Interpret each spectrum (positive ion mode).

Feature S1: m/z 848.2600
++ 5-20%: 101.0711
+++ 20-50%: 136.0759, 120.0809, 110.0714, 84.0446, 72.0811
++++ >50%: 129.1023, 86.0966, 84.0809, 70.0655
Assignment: Low-mass fragments fit 136.0759 C8H10NO+, 129.1023 C6H13N2O+, 120.0809 C8H10N+, 110.0714 C5H8N3+, 101.0711 C4H9N2O+, 86.0966 C5H12N+, 84.0809 C5H10N+, 84.0446 C4H6NO+, 72.0811 C4H10N+, 70.0655 C4H8N+. RT = 243 s

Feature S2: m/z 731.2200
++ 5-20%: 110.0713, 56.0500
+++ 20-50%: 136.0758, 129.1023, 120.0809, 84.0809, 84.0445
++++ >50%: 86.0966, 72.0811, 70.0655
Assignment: Low-mass fragments fit 136.0758 C8H10NO+, 129.1023 C6H13N2O+, 120.0809 C8H10N+, 110.0713 C5H8N3+, 86.0966 C5H12N+, 84.0809 C5H10N+, 84.0445 C4H6NO+, 72.0811 C4H10N+, 70.0655 C4H8N+, 56.0500 C3H6N+. RT = 277 s

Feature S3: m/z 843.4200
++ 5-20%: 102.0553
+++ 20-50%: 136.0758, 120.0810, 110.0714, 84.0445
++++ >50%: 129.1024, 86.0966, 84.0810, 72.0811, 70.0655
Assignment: Low-mass fragments fit 136.0758 C8H10NO+, 129.1024 C6H13N2O+, 120.0810 C8H10N+, 110.0714 C5H8N3+, 102.0553 C4H8NO2+, 86.0966 C5H12N+, 84.0810 C5H10N+, 84.0445 C4H6NO+, 72.0811 C4H10N+, 70.0655 C4H8N+. RT = 241 s

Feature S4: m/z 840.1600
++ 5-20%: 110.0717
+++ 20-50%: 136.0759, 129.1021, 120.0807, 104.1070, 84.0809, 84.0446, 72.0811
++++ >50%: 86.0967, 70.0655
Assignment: Low-mass fragments fit 136.0759 C8H10NO+, 120.0807 C8H10N+, 104.1070 C5H14NO+, 86.0967 C5H12N+, 84.0809 C5H10N+, 84.0446 C4H6NO+, 72.0811 C4H10N+, 70.0655 C4H8N+. RT = 368 s

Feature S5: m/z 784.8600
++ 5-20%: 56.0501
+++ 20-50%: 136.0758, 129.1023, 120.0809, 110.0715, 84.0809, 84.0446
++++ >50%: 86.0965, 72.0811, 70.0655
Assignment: Low-mass fragments fit 136.0758 C8H10NO+, 129.1023 C6H13N2O+, 120.0809 C8H10N+, 110.0715 C5H8N3+, 86.0965 C5H12N+, 84.0809 C5H10N+, 84.0446 C4H6NO+, 72.0811 C4H10N+, 70.0655 C4H8N+, 56.0501 C3H6N+. RT = 331 s

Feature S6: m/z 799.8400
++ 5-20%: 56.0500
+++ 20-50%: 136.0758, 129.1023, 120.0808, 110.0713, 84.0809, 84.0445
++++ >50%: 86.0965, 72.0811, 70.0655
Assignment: Low-mass fragments fit 136.0758 C8H10NO+, 129.1023 C6H13N2O+, 120.0808 C8H10N+, 110.0713 C5H8N3+, 86.0965 C5H12N+, 84.0809 C5H10N+, 84.0445 C4H6NO+, 72.0811 C4H10N+, 70.0655 C4H8N+, 56.0500 C3H6N+. RT = 301 s

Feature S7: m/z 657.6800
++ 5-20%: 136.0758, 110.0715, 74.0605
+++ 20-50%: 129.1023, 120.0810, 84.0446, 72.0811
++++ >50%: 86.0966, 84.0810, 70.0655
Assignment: Low-mass fragments fit 136.0758 C8H10NO+, 129.1023 C6H13N2O+, 120.0810 C8H10N+, 110.0715 C5H8N3+, 86.0966 C5H12N+, 84.0810 C5H10N+, 84.0446 C4H6NO+, 74.0605 C3H8NO+, 72.0811 C4H10N+, 70.0655 C4H8N+. RT = 226 s

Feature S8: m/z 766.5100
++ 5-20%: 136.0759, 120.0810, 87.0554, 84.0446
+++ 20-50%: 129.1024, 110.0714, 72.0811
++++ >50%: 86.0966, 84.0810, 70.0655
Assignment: Low-mass fragments fit 136.0759 C8H10NO+, 129.1024 C6H13N2O+, 120.0810 C8H10N+, 110.0714 C5H8N3+, 87.0554 C3H7N2O+, 86.0966 C5H12N+, 84.0810 C5H10N+, 84.0446 C4H6NO+, 72.0811 C4H10N+, 70.0655 C4H8N+. RT = 248 s

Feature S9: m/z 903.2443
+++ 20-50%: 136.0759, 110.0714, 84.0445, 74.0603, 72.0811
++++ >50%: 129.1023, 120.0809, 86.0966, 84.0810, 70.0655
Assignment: Low-mass fragments fit 136.0759 C8H10NO+, 129.1023 C6H13N2O+, 120.0809 C8H10N+, 110.0714 C5H8N3+, 86.0966 C5H12N+, 84.0810 C5H10N+, 84.0445 C4H6NO+, 74.0603 C3H8NO+, 72.0811 C4H10N+, 70.0655 C4H8N+. RT = 240 s

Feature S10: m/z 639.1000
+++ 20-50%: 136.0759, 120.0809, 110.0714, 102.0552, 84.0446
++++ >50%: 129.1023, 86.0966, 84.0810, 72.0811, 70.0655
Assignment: Low-mass fragments fit 136.0759 C8H10NO+, 129.1023 C6H13N2O+, 120.0809 C8H10N+, 110.0714 C5H8N3+, 102.0552 C4H8NO2+, 86.0966 C5H12N+, 84.0810 C5H10N+, 84.0446 C4H6NO+, 72.0811 C4H10N+, 70.0655 C4H8N+. RT = 237 s

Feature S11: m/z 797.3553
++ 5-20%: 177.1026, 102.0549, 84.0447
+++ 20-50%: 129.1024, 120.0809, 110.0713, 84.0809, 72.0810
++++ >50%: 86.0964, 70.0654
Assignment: Low-mass fragments fit 129.1024 C6H13N2O+, 120.0809 C8H10N+, 110.0713 C5H8N3+, 102.0549 C4H8NO2+, 86.0964 C5H12N+, 84.0809 C5H10N+, 84.0447 C4H6NO+, 72.0810 C4H10N+, 70.0654 C4H8N+. RT = 174 s

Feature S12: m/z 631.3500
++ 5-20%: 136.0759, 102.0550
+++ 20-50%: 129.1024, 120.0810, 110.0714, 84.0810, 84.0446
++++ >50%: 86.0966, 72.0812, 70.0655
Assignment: Low-mass fragments fit 136.0759 C8H10NO+, 129.1024 C6H13N2O+, 120.0810 C8H10N+, 110.0714 C5H8N3+, 102.0550 C4H8NO2+, 86.0966 C5H12N+, 84.0810 C5H10N+, 84.0446 C4H6NO+, 72.0812 C4H10N+, 70.0655 C4H8N+. RT = 216 s

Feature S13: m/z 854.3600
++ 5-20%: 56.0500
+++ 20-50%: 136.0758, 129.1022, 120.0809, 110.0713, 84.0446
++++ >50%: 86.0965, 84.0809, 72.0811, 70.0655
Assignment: Low-mass fragments fit 136.0758 C8H10NO+, 129.1022 C6H13N2O+, 120.0809 C8H10N+, 110.0713 C5H8N3+, 86.0965 C5H12N+, 84.0809 C5H10N+, 84.0446 C4H6NO+, 72.0811 C4H10N+, 70.0655 C4H8N+, 56.0500 C3H6N+. RT = 275 s

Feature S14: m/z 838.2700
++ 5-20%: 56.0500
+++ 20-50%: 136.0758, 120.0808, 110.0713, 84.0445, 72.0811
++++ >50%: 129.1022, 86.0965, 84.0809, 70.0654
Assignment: Low-mass fragments fit 136.0758 C8H10NO+, 129.1022 C6H13N2O+, 120.0808 C8H10N+, 110.0713 C5H8N3+, 86.0965 C5H12N+, 84.0809 C5H10N+, 84.0445 C4H6NO+, 72.0811 C4H10N+, 70.0654 C4H8N+, 56.0500 C3H6N+. RT = 271 s

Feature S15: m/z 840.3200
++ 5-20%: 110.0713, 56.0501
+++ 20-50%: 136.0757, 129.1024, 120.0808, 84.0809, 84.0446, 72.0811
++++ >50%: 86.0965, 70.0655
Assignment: Low-mass fragments fit 136.0757 C8H10NO+, 129.1024 C6H13N2O+, 120.0808 C8H10N+, 110.0713 C5H8N3+, 86.0965 C5H12N+, 84.0809 C5H10N+, 84.0446 C4H6NO+, 72.0811 C4H10N+, 70.0655 C4H8N+, 56.0501 C3H6N+. RT = 329 s

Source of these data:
Organism: Mus musculus
MS platform: Q Exactive
Study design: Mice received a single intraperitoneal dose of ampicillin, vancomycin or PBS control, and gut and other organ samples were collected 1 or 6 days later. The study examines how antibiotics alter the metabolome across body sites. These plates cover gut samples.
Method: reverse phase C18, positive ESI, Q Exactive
Material: caecum
Extract: methanol-water (1:1)
Dataset: ABX 3D Mouse Plates 1-16
Keywords: 3DMouse
